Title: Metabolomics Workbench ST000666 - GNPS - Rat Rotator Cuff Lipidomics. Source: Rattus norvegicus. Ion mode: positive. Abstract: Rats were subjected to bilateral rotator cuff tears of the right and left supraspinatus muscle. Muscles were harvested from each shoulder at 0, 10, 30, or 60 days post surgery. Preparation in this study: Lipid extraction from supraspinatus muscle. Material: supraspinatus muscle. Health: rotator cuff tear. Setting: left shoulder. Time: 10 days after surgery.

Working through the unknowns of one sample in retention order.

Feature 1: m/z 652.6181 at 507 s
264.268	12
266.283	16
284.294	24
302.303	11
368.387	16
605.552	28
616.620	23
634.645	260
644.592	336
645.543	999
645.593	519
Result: Likely inorganic or metal-containing ion.

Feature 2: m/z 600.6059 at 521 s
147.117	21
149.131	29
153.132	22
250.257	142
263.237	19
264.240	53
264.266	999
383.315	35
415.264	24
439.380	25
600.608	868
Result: Composition C41H78NO+; not identified further. This ion alone may not settle the call.

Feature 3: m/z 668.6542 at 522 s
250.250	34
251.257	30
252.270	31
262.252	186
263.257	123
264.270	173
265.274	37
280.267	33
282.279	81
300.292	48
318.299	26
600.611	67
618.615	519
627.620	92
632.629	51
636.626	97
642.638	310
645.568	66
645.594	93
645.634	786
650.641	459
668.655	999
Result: Tentative composition C42H86NO4+.

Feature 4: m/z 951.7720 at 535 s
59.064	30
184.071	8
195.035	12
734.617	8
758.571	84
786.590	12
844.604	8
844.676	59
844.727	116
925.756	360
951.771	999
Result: Tentative composition C59H103N2O7+. This ion alone may not settle the call.

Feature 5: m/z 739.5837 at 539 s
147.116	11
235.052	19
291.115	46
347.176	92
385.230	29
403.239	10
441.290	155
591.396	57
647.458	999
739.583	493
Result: Tentative composition C45H80NaO6+. This ion alone may not settle the call. Much of the strong signal is not assigned to this ion.

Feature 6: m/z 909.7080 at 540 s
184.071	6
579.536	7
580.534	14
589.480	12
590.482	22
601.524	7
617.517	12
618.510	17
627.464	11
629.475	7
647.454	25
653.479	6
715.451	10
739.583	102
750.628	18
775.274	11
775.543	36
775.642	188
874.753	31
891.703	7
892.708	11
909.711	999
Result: Tentative composition C55H98NaO8+.
Fragment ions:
  909.711 C55H98NaO8+ (precursor)
  739.583 C45H80NaO6+
  647.454 C38H63O8+
  627.464 C39H63O6+
  617.517 C39H69O5+

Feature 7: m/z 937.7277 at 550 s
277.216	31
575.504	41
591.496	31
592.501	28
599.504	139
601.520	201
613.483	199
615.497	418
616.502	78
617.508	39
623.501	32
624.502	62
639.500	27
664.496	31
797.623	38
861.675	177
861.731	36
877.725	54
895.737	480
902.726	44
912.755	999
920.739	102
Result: Tentative composition C57H102KO7+. This ion alone may not settle the call.

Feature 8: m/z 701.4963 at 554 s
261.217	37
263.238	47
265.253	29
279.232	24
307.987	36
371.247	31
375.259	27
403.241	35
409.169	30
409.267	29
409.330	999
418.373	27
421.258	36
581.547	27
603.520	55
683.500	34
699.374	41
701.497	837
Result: Ranked ion formulas (unconfirmed): C34H75N2O8P2+ (77% of fragment height). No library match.

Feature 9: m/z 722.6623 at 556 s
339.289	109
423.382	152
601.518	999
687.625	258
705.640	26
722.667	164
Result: Composition C45H88NO5+; not identified further. Much of the strong signal is not assigned to this ion.

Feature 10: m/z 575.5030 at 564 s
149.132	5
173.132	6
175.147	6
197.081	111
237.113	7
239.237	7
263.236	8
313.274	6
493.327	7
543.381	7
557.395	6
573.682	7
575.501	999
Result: Ranked ion formulas (unconfirmed): C37H67O4+ (66% of fragment height). The first would be C37H66O4 as [M+H]+. Assuming C37H67O4+: peaks explained: 313.274 C19H37O3+, 263.236 C18H31O+, 239.237 C16H31O+, 237.113 C13H17O4+, 197.081 C10H13O4+, 173.132 C13H17+, 149.132 C11H17+. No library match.

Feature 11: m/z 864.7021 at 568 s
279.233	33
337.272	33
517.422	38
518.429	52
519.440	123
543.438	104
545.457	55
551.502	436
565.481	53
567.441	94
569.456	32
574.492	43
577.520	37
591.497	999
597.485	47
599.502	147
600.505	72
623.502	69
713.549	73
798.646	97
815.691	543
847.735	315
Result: Ion C55H94NO6+, likely [M+NH4]+ of C55H90O6; structure open. A better scan would help confirm this.
Fragment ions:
  623.502 C41H67O4+
  599.502 C39H67O4+
  591.497 C37H67O5+
  567.441 C37H59O4+
  565.481 C35H65O5+
  551.502 C35H67O4+
  545.457 C35H61O4+
  519.440 C33H59O4+

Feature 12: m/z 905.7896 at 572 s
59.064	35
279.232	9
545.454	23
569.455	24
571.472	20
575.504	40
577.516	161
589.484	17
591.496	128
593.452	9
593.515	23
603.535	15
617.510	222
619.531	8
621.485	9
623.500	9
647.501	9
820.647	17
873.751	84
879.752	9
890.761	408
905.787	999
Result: Tentative composition C55H105N2O7+. This ion alone may not settle the call.
Fragment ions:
  905.787 C55H105N2O7+ (precursor)
  617.510 C34H69N2O7+
  593.515 C37H69O5+
  589.484 C37H65O5+
  577.516 C32H69N2O6+
  575.504 C37H67O4+
  569.455 C32H61N2O6+

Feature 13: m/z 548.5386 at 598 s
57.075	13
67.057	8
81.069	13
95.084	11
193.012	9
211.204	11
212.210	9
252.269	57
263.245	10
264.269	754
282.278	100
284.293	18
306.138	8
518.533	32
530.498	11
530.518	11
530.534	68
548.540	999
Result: Tentative composition C36H70NO2+. A better scan would help confirm this.
Fragment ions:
  548.540 C36H70NO2+ (precursor)
  264.269 C18H34N+
  252.269 C17H34N+

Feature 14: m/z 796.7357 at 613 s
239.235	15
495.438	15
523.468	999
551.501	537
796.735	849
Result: Composition C49H98NO6+; not identified further. A better scan would help confirm this.

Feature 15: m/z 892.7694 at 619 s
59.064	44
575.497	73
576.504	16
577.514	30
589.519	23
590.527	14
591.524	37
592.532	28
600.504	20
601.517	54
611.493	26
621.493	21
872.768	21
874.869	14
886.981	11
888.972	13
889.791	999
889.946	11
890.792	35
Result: Tentative composition C58H102NO5+. This ion alone may not settle the call.

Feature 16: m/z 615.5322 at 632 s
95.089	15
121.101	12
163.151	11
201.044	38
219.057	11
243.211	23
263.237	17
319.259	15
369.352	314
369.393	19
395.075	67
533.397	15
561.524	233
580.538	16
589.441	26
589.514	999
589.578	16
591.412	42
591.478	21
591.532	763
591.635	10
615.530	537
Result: Likely inorganic or metal-containing ion.

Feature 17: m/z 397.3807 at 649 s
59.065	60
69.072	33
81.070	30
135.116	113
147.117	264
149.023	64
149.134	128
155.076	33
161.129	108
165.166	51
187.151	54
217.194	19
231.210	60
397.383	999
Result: Tentative composition C29H49+. A better scan would help confirm this.

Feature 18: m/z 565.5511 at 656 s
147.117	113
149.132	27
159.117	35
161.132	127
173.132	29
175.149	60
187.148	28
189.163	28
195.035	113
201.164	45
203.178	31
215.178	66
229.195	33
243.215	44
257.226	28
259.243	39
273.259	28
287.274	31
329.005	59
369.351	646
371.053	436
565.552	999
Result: Small ions: 161.132 C12H17+, 159.117 C12H15+, 147.117 C11H15+. No formula scored well. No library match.

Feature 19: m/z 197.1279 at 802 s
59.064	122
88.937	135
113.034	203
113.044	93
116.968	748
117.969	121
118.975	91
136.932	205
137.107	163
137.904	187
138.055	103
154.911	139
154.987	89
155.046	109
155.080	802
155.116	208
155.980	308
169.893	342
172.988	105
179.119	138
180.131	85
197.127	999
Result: Tentative composition C10H17N2O2+.

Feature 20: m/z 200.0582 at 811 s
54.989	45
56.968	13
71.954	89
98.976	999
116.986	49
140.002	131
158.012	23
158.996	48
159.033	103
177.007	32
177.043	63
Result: Likely calcium adduct ion: CaC7H14NO3+.

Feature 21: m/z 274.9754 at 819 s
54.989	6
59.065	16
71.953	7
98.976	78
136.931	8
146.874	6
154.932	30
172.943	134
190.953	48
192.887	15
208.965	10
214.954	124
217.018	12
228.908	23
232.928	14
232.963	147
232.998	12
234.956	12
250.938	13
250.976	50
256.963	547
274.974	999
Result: Likely inorganic or metal-containing ion.

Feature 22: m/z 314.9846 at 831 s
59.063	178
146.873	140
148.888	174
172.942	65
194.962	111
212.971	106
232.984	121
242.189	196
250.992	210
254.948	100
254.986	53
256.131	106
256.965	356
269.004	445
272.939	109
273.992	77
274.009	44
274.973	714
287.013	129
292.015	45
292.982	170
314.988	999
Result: Likely inorganic or metal-containing ion. A better scan would help confirm this.
